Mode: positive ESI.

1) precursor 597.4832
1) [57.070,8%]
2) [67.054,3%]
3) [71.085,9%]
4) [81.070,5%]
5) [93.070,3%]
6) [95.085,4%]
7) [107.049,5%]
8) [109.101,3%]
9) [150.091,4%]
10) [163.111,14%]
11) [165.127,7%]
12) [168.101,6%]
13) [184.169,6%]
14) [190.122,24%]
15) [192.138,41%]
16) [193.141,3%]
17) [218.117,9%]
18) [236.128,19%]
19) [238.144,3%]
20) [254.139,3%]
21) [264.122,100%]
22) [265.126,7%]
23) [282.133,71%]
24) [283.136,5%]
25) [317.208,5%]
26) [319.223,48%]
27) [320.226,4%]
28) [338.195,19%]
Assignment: Small ions: 165.127 C11H17O+, 163.111 C11H15O+, 71.085 C5H11+, 57.070 C4H9+. It comes off at 9.8 min.

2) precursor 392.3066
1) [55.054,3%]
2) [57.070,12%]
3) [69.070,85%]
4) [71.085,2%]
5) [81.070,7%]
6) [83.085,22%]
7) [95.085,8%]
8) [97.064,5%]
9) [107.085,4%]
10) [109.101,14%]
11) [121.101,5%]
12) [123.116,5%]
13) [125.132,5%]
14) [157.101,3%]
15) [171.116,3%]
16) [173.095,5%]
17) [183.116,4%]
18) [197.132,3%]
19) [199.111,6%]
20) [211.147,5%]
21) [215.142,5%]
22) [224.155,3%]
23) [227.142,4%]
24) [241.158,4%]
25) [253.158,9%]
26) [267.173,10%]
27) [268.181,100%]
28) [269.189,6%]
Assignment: Small ions: 109.101 C8H13+, 95.085 C7H11+, 83.085 C6H11+, 81.070 C6H9+, 69.070 C5H9+, 57.070 C4H9+. It comes off at 9.9 min.

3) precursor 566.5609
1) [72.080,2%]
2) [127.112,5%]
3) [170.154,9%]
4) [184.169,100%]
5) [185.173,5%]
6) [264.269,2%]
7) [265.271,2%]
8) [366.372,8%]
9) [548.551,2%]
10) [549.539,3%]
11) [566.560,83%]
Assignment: Likely formula C35H71N3O2 ([M+H]+, ion C35H72N3O2+). (p = 0.88). It comes off at 10.9 min.
Structure candidates for C35H71N3O2 [M+H]+, most likely first: CCCCCCCCCCCCCCCCCCCC(=O)NCCCCNCCCNC(=O)CCCCCCC (in silico), p=14%; not listed, p=86%
Peak assignments: m/z 127.112 C8H15O+; m/z 170.154 C10H20NO+; m/z 184.169 C11H22NO+; m/z 366.372 C24H48NO+; m/z 566.560 C35H72N3O2+ (precursor)

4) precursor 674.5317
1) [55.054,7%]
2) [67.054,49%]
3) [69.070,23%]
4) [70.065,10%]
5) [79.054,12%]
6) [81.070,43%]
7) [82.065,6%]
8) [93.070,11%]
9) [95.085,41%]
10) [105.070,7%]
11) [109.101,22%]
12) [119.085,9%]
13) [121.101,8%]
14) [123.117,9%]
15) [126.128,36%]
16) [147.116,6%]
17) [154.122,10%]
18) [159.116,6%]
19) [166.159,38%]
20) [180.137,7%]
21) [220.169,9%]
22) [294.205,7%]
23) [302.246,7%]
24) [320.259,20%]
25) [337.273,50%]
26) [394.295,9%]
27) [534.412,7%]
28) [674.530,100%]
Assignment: Small ions: 166.159 C11H20N+, 159.116 C12H15+, 154.122 C9H16NO+, 147.116 C11H15+, 126.128 C8H16N+, 123.117 C9H15+, 119.085 C9H11+, 109.101 C8H13+, 105.070 C8H9+, 95.085 C7H11+, 93.070 C7H9+, 82.065 C5H8N+, 81.070 C6H9+, 79.054 C6H7+, 70.065 C4H8N+, 69.070 C5H9+, 67.054 C5H7+, 55.054 C4H7+. Possible markers: 70.065 (proline immonium). Candidate ion formulas, none certain: C41H72NO6+, score 0.24. It comes off at 11.1 min.

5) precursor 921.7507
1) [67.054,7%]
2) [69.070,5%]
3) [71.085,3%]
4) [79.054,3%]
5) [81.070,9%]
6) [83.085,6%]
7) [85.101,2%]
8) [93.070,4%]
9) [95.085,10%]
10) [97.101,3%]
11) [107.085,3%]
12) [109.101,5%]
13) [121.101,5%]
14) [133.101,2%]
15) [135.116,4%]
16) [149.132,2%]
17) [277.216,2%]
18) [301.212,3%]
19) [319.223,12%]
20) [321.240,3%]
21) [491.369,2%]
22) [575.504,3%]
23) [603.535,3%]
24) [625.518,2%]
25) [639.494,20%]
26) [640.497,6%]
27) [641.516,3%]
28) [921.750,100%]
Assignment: Tentative composition C57H102NaO7+. It comes off at 11.1 min.
Peak assignments: m/z 67.054 C5H7+; m/z 69.070 C5H9+; m/z 71.085 C5H11+; m/z 79.054 C6H7+; m/z 81.070 C6H9+; m/z 83.085 C6H11+; m/z 85.101 C6H13+; m/z 93.070 C7H9+; m/z 95.085 C7H11+; m/z 97.101 C7H13+; m/z 107.085 C8H11+; m/z 109.101 C8H13+; m/z 133.101 C10H13+; m/z 135.116 C10H15+; m/z 149.132 C11H17+; m/z 277.216 C18H29O2+; m/z 301.212 C18H30NaO2+; m/z 319.223 C18H32NaO3+; m/z 321.240 C18H34NaO3+; m/z 491.369 C28H52NaO5+; m/z 575.504 C37H67O4+; m/z 603.535 C39H71O4+; m/z 625.518 C41H69O4+; m/z 639.494 C39H68NaO5+; m/z 921.750 C57H102NaO7+ (precursor)

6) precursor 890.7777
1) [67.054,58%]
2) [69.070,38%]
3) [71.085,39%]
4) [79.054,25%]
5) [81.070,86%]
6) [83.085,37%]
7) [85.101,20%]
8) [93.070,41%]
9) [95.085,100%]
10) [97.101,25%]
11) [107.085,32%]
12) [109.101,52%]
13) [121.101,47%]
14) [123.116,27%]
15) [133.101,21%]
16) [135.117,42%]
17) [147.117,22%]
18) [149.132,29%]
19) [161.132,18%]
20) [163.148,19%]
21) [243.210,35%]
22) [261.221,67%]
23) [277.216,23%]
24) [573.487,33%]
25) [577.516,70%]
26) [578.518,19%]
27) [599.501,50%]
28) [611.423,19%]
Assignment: Tentative composition C55H104NO7+. It comes off at 11.2 min.
Peak assignments: m/z 67.054 C5H7+; m/z 69.070 C5H9+; m/z 71.085 C5H11+; m/z 79.054 C6H7+; m/z 81.070 C6H9+; m/z 83.085 C6H11+; m/z 85.101 C6H13+; m/z 93.070 C7H9+; m/z 95.085 C7H11+; m/z 97.101 C7H13+; m/z 107.085 C8H11+; m/z 109.101 C8H13+; m/z 123.116 C9H15+; m/z 133.101 C10H13+; m/z 135.117 C10H15+; m/z 147.117 C11H15+; m/z 149.132 C11H17+; m/z 161.132 C12H17+; m/z 163.148 C12H19+; m/z 243.210 C18H27+; m/z 261.221 C18H29O+; m/z 277.216 C18H29O2+; m/z 573.487 C37H65O4+; m/z 577.516 C37H69O4+

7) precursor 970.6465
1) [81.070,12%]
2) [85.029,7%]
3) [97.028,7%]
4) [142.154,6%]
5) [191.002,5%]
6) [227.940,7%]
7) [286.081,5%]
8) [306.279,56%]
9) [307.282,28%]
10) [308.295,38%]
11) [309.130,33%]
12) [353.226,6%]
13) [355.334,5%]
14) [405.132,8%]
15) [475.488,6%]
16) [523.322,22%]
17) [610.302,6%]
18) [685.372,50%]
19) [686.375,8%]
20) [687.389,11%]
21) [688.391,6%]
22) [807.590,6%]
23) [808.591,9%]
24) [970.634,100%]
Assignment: Small ions: 97.028 C5H5O2+, 85.029 C4H5O2+, 81.070 C6H9+. It comes off at 11.3 min.

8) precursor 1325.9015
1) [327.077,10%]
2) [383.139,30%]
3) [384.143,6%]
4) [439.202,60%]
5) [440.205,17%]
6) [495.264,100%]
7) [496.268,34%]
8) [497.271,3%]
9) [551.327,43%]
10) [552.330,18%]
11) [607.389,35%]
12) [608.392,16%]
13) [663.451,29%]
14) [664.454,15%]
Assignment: Tentative composition C84H127O8P2+. This ion alone may not settle the call. It comes off at 11.3 min.

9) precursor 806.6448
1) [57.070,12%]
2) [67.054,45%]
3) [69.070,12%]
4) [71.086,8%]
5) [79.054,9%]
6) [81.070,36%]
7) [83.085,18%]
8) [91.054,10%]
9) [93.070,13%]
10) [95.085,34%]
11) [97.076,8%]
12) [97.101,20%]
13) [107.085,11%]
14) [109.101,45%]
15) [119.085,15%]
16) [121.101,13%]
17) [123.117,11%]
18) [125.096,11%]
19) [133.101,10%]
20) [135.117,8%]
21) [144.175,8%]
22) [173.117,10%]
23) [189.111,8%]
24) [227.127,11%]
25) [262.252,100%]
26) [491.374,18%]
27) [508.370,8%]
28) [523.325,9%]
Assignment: Small ions: 173.117 C9H17O3+, 144.175 C9H22N+, 135.117 C10H15+, 133.101 C10H13+, 125.096 C8H13O+, 123.117 C9H15+, 119.085 C9H11+, 109.101 C8H13+, 107.085 C8H11+, 97.101 C7H13+, 97.076 C5H9N2+, 95.085 C7H11+, 93.070 C7H9+, 91.054 C7H7+, 83.085 C6H11+, 81.070 C6H9+, 79.054 C6H7+, 71.086 C5H11+, 69.070 C5H9+, 67.054 C5H7+, 57.070 C4H9+. It comes off at 11.3 min.

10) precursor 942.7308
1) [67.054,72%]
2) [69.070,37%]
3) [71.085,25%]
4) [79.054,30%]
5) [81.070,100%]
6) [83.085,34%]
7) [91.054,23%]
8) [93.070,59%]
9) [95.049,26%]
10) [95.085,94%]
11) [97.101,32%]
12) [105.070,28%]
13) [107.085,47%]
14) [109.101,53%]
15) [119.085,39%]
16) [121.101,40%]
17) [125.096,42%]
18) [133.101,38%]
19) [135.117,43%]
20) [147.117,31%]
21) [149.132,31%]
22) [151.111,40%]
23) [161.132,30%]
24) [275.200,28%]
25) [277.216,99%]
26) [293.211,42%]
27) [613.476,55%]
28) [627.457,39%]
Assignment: Small ions: 161.132 C12H17+, 151.111 C10H15O+, 149.132 C11H17+, 147.117 C11H15+, 135.117 C10H15+, 133.101 C10H13+, 125.096 C8H13O+, 119.085 C9H11+, 109.101 C8H13+, 107.085 C8H11+, 105.070 C8H9+, 97.101 C7H13+, 95.085 C7H11+, 95.049 C6H7O+, 93.070 C7H9+, 91.054 C7H7+, 83.085 C6H11+, 81.070 C6H9+, 79.054 C6H7+, 71.085 C5H11+, 69.070 C5H9+, 67.054 C5H7+. Possible markers: 91.054 (benzyl or tropylium). It comes off at 11.5 min.

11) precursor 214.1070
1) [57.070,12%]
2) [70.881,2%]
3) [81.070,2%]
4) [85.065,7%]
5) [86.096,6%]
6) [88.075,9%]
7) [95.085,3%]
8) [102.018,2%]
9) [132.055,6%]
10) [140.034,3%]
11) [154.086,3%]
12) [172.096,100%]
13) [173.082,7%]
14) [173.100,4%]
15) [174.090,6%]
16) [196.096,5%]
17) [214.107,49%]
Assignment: Likely formula C10H15NO4 ([M+H]+, ion C10H16NO4+). (p = 0.72). It comes off at 11.8 min.
Peak assignments: m/z 57.070 C4H9+; m/z 85.065 C5H9O+; m/z 86.096 C5H12N+; m/z 88.075 C4H10NO+; m/z 172.096 C8H14NO3+ (loss of C2H2O); m/z 196.096 C10H14NO3+ (loss of H2O); m/z 214.107 C10H16NO4+ (precursor)

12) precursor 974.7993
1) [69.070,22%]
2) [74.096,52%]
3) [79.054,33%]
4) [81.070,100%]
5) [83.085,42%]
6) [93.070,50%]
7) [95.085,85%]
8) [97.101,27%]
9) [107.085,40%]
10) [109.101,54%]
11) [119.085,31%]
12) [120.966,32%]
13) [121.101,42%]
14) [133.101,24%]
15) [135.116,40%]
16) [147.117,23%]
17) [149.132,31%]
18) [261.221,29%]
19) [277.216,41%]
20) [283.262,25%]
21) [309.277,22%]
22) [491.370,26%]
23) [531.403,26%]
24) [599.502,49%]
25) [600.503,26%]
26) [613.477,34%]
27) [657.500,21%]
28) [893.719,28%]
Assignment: Small ions: 149.132 C11H17+, 147.117 C11H15+, 135.116 C10H15+, 133.101 C10H13+, 119.085 C9H11+, 109.101 C8H13+, 107.085 C8H11+, 97.101 C7H13+, 95.085 C7H11+, 93.070 C7H9+, 83.085 C6H11+, 81.070 C6H9+, 79.054 C6H7+, 74.096 C4H12N+, 69.070 C5H9+. It comes off at 12.0 min.

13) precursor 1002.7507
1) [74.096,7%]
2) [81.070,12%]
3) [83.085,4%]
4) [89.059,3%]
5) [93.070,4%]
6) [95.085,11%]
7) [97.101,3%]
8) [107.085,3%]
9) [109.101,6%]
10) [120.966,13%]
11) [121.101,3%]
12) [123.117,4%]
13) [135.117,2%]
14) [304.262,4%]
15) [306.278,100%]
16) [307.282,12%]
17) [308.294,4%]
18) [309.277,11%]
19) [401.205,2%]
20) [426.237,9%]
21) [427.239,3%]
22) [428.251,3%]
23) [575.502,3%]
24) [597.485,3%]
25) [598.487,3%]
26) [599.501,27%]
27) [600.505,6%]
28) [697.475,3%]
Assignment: Tentative composition C59H105NO9P+. This ion alone may not settle the call. (p = 0.68). It comes off at 12.0 min.
Peak assignments: m/z 74.096 C4H12N+; m/z 81.070 C6H9+; m/z 83.085 C6H11+; m/z 95.085 C7H11+; m/z 109.101 C8H13+; m/z 306.278 C20H36NO+; m/z 308.294 C20H38NO+; m/z 309.277 C20H37O2+; m/z 599.501 C39H67O4+

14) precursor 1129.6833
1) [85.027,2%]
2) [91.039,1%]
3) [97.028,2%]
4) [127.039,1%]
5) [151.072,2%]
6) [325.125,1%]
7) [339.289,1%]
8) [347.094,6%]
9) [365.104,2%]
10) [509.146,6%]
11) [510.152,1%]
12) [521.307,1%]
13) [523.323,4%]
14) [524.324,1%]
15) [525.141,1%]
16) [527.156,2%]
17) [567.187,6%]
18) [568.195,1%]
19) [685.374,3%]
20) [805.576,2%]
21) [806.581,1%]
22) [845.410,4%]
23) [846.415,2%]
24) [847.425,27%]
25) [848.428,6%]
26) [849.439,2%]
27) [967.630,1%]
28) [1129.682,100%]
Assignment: Small ions: 97.028 C5H5O2+, 91.039 C3H7O3+. It comes off at 12.1 min.

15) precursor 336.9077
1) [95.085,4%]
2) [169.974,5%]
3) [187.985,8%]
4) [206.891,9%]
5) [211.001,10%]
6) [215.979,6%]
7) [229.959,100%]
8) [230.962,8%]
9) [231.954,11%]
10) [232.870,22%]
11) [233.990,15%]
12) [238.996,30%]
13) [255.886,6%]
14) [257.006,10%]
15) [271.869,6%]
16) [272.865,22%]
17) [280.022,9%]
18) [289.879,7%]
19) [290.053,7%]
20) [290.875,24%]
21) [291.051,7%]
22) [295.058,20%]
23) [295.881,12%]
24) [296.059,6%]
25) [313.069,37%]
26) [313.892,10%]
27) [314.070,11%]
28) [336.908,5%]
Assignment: Likely inorganic or metal-containing ion. (p = 0.80). It comes off at 12.1 min.

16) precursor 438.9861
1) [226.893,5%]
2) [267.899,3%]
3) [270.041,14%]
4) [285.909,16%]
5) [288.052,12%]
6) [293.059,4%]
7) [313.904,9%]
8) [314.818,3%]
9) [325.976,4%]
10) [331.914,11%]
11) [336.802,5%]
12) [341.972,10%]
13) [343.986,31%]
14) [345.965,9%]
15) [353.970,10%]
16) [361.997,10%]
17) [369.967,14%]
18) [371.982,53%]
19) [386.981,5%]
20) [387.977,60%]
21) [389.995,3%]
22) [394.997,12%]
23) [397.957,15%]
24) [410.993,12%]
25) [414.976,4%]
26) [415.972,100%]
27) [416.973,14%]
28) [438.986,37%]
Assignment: Likely inorganic or metal-containing ion. (p = 0.80). It comes off at 12.3 min.

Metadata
Source: Alternaria
Instrument: Q Exactive
Study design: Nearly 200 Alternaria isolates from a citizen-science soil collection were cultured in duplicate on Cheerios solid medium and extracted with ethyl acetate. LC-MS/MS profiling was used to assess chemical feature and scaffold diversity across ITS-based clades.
Time: 3 weeks
Method: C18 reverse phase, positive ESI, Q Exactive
Extract: ethyl acetate
Material: fungal culture extract
Data set: Chemical and Genetic Fungal Diversity
Repository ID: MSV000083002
